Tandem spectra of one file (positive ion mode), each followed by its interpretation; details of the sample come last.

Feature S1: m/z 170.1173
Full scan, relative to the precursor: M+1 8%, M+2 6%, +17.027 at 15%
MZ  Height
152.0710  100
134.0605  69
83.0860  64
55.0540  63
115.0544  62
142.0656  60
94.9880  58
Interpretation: The ion is C9H16NO2+. This scan alone may not settle the call. Much of the strong signal is not assigned to this ion. RT = 176 s Collision energy 50.

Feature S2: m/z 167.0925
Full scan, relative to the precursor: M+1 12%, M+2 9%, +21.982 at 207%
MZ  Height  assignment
81.0446  100  C4H5N2+ loss of C3H6N2O
167.0925  84  C7H11N4O+ precursor
122.0721  45  C6H8N3+ loss of CH3NO
139.0969  43  C6H11N4+ loss of CO
Interpretation: Tentatively 4-amino-5-formamidomethyl-2-methylpyrimidine, Cc1ncc(CNC=O)c(N)n1 (C7H10N4O, [M+H]+). Likely class: Diazines. RT = 176 s Collision energy 50.
Candidates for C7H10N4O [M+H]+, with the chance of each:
- 4-amino-5-formamidomethyl-2-methylpyrimidine, Cc1ncc(CNC=O)c(N)n1 (0.66)
- not listed (0.34)

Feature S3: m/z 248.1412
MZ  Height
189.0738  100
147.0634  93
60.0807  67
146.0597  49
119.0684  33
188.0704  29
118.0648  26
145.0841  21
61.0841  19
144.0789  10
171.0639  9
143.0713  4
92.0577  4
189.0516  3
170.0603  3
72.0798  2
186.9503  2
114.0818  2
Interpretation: Small ions: 118.0648 C8H8N+, 60.0807 C3H10N+. Formula: undetermined. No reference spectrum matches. The spectrum may be mixed. RT = 177 s Collision energy 50.

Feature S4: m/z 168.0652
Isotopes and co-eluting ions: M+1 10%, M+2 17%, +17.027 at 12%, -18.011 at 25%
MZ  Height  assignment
150.0548  100  C8H8NO2+ loss of H2O
168.0682  21
163.1950  15
155.8455  14
Interpretation: C8H10NO3+; most likely C8H9NO3 as [M+H]+. No structure assigned. RT = 175 s Collision energy 50.

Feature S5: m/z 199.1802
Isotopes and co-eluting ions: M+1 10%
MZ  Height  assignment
74.0964  100  C4H12N+
183.9047  23
100.0757  23  C5H10NO+ loss of C6H13N
91.9964  20
Interpretation: C11H23N2O+; most likely C11H22N2O as [M+H]+. No structure assigned. Likely class: Organic carbonic acids and derivatives. RT = 177 s Collision energy 50.
Candidates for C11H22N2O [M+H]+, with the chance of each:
- 3-cyclohexyl-1,1-diethylurea, CCN(CC)C(=O)NC1CCCCC1 (0.37)
- not listed (0.63)

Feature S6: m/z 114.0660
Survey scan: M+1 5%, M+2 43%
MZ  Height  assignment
114.0659  100  C4H8N3O+ precursor
44.0494  89  C2H6N+ loss of C2H2N2O
50.0599  8
Interpretation: C4H8N3O+; most likely C4H7N3O as [M+H]+. No structure assigned. This scan alone may not settle the call. RT = 175 s Collision energy 50.
Candidates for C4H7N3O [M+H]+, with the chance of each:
- Creatinine, CN1CC(=O)NC1=N (0.33)
- not listed (0.67)

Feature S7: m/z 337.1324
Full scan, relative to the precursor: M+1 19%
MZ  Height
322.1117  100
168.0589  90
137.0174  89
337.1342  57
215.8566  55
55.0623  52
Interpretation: Tentative composition C15H21N4O3S+. This scan alone may not settle the call. RT = 175 s Collision energy 50.

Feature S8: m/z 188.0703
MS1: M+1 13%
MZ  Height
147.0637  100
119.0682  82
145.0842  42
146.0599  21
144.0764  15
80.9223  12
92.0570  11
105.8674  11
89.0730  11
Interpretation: The ion is C11H10NO2+. Much of the strong signal is not assigned to this ion. RT = 175 s Collision energy 50.

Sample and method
Sample origin: Homo sapiens (uninfected)
Instrument: Thermo Orbitrap Exploris 240
Sample metadata: dose: 41 µM; material: red blood cells; health: uninfected; time: 12 h; chromatography: HILIC; Atlantis Premier BEH Z-HILIC (100 x 2.1mm, 1.7um)
Project: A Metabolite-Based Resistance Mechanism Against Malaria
